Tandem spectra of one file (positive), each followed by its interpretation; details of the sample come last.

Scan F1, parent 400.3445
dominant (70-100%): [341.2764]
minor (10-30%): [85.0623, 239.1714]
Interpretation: The ion is C23H46NO4+. Much of the strong signal is not assigned to this ion. Retention 7.4 min.

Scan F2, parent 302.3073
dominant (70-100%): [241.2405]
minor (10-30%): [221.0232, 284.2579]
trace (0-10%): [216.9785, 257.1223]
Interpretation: The ion is C18H40NO2+. Retention 7.5 min.

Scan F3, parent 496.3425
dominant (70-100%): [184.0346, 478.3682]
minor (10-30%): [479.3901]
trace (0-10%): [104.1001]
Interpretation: The ion is C24H51NO7P+. A better scan would help confirm this. Much of the strong signal is not assigned to this ion. Retention 7.5 min.

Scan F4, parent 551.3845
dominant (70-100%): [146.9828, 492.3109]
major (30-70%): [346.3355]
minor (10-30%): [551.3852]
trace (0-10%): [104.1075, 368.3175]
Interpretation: Tentative composition C32H52N2NaO4+. This ion alone may not settle the call. Retention 7.6 min.
Peaks: 346.3355 C23H42N2+•; 368.3175 C22H42NO3+; 492.3109 C29H43NNaO4+ loss of C3H9N; 551.3852 C32H52N2NaO4+ precursor

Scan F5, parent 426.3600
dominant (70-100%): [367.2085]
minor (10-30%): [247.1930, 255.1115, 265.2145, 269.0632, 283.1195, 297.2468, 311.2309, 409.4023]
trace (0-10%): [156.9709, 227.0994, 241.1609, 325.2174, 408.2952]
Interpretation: Tentative composition C25H48NO4+. A better scan would help confirm this. Much of the strong signal is not assigned to this ion. Retention 7.7 min.

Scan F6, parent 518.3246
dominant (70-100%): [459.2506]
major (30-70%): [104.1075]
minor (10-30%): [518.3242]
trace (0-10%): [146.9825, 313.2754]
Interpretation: Probably LPC 16:0, C24H50NO7P, as [M+Na]+. Retention 7.7 min.
Peaks: 104.1075 C5H14NO+; 146.9825 C2H5NaO4P+; 313.2754 C19H37O3+; 459.2506 C21H41NaO7P+ loss of C3H9N; 518.3242 C24H50NNaO7P+ precursor

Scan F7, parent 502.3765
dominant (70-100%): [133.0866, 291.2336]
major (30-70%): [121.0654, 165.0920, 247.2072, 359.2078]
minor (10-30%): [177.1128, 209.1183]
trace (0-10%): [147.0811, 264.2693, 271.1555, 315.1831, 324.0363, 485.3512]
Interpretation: Tentatively CCCCCCCCCc1ccc(OCCOCCOCCOCCOCCOCCO)cc1 or a related isomer (C27H48O7, [M+NH4]+). Class: Benzene and substituted derivatives. Retention 7.7 min.
Peaks: 121.0654 C8H9O+; 147.0811 C10H11O+; 165.0920 C10H13O2+; 209.1183 C12H17O3+; 247.2072 C17H27O+; 264.2693 C18H34N+; 271.1555 C14H23O5+; 315.1831 C16H27O6+; 359.2078 C18H31O7+; 485.3512 C27H49O7+ loss of NH3
Ranked candidates for C27H48O7 [M+NH4]+: CCCCCCCCCc1ccc(OCCOCCOCCOCCOCCOCCO)cc1, p=0.37; CCCCCCC(C)(C)c1ccc(OCCOCCOCCOCCOCCOCCO)cc1, p=0.29; CCC(C)CCC(CC)c1ccc(OCCOCCOCCOCCOCCOCCO)cc1, p=0.04; none of these, p=0.30

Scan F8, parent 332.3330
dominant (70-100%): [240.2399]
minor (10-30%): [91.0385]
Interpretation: The ion is C23H42N+. A better scan would help confirm this. Much of the strong signal is not assigned to this ion. Retention 7.7 min.

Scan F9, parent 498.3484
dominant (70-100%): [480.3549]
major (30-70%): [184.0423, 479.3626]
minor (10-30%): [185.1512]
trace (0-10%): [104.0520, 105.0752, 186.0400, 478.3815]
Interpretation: Tentative composition C24H51NO7P+. What was isolated is the M+2 isotope of that ion. Retention 7.7 min.

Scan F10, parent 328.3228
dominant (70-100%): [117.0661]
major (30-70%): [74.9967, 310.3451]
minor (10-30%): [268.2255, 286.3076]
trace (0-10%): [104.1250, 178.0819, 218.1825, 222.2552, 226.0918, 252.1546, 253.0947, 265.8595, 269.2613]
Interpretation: Tentative composition C20H42NO2+. Much of the strong signal is not assigned to this ion. Retention 7.7 min.

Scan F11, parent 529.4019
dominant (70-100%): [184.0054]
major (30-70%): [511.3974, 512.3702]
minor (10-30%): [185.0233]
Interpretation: Tentative composition C32H53N2O4+. A better scan would help confirm this. Retention 7.7 min.

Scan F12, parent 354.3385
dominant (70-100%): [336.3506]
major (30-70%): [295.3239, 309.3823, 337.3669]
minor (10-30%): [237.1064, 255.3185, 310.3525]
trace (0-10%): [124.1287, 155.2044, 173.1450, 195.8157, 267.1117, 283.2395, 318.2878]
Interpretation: Tentative composition C22H44NO2+. Much of the strong signal is not assigned to this ion. Retention 7.8 min.

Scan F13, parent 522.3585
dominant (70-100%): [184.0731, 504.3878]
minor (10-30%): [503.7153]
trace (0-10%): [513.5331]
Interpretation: The ion is C26H53NO7P+. A better scan would help confirm this. Retention 7.8 min.

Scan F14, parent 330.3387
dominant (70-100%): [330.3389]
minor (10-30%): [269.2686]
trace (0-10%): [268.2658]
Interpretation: The ion is C20H44NO2+. A better scan would help confirm this. Retention 7.8 min.

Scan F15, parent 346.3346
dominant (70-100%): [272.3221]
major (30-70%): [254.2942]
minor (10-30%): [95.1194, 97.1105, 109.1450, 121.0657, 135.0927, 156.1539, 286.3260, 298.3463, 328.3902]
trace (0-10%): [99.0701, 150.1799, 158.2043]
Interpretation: Low-mass fragments fit 135.0927 C8H11N2+, 121.0657 C8H9O+. Formula: undetermined. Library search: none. Retention 7.8 min.

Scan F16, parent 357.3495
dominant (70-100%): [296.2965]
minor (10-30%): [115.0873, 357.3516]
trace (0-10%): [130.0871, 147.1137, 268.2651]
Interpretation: C21H45N2O2+; most likely C21H44N2O2 as [M+H]+. No structure assigned. Retention 8.1 min.
Peaks: 115.0873 C5H11N2O+; 147.1137 C6H15N2O2+; 268.2651 C17H34NO+ loss of C4H11NO; 296.2965 C19H38NO+ loss of C2H7NO; 357.3516 C21H45N2O2+ precursor
Ranked candidates for C21H44N2O2 [M+H]+: 3-(hexadecanoylamino)-N,N-dimethylpropan-1-amine oxide, CCCCCCCCCCCCCCCC(=O)NCCC[N+](C)(C)[O-], p=0.15; N-[3-(2-hydroxyethylamino)propyl]hexadecanamide, CCCCCCCCCCCCCCCC(=O)NCCCNCCO, p=0.07; none of these, p=0.78

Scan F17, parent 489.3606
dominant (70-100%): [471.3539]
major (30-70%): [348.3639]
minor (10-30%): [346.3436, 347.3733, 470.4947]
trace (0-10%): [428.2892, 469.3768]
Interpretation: The ion is C30H49O5+. A better scan would help confirm this. Retention 8.1 min.

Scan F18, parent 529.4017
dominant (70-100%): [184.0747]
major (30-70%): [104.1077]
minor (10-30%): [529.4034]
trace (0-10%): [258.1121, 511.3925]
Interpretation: Ranked ion formulas (unconfirmed): C32H53N2O4+ 0.75. Top candidate: [M+H]+ of C32H52N2O4. If C32H53N2O4+: assigned ions: 511.3925 C32H51N2O3+, 104.1077 C5H14NO+. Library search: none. Retention 8.2 min.

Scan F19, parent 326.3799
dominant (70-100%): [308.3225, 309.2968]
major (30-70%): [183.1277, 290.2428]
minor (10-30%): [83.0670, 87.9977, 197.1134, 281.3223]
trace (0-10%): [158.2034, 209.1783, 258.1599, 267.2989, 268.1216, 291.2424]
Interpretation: Tentative composition C22H48N+. Much of the strong signal is not assigned to this ion. Retention 8.3 min.

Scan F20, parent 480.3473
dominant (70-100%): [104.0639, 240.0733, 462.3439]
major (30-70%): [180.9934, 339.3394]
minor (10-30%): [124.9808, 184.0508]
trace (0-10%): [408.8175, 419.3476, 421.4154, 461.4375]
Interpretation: Tentative composition C24H51NO6P+. A better scan would help confirm this. Retention 8.3 min.

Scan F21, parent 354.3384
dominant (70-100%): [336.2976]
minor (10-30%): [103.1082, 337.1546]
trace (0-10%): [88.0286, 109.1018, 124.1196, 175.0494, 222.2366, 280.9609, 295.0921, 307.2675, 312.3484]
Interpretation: Tentative composition C22H44NO2+. Much of the strong signal is not assigned to this ion. Retention 8.3 min.

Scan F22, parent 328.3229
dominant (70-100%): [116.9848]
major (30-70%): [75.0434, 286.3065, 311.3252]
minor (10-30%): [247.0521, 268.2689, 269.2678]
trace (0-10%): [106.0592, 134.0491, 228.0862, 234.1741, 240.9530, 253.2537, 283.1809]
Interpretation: Tentative composition C20H42NO2+. Much of the strong signal is not assigned to this ion. Retention 8.4 min.

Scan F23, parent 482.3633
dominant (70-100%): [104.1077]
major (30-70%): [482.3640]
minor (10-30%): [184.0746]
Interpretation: Probably LPC O-16:0, C24H52NO6P, as [M+H]+. Retention 8.4 min.
Peaks: 104.1077 C5H14NO+; 184.0746 C5H15NO4P+; 482.3640 C24H53NO6P+ precursor

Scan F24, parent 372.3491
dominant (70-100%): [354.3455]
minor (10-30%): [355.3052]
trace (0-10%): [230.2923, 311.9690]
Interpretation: Tentative composition C22H46NO3+. Much of the strong signal is not assigned to this ion. Retention 8.4 min.

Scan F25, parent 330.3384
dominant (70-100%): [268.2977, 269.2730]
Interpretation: The ion is C20H44NO2+. Retention 8.4 min.

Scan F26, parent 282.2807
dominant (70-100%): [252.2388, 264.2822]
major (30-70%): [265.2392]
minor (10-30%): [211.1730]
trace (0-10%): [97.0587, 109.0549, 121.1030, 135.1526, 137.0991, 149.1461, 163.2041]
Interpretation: The ion is C18H36NO+. Much of the strong signal is not assigned to this ion. Retention 8.5 min.

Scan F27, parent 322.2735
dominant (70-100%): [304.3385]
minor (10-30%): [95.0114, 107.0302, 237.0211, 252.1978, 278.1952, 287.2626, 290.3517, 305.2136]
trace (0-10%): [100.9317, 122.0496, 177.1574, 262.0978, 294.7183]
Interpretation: The ion is C18H37NNaO2+. This ion alone may not settle the call. Much of the strong signal is not assigned to this ion. Retention 8.5 min.

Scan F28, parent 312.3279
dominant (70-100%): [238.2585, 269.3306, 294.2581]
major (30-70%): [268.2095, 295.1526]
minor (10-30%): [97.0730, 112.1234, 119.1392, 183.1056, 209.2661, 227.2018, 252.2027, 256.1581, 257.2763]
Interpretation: The ion is C20H42NO+. A better scan would help confirm this. Much of the strong signal is not assigned to this ion. Retention 8.6 min.

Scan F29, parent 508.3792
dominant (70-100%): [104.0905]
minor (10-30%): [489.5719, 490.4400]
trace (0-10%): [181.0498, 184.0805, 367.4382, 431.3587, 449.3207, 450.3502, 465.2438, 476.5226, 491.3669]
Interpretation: Tentative composition C26H55NO6P+. A better scan would help confirm this. Retention 8.6 min.

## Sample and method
Species: Homo sapiens
MS platform: LTQ Orbitrap Velos
This injection: treatment: viral protein orf8 plasmid; material: cells; time: 48 h; strain: HEK293T
Title: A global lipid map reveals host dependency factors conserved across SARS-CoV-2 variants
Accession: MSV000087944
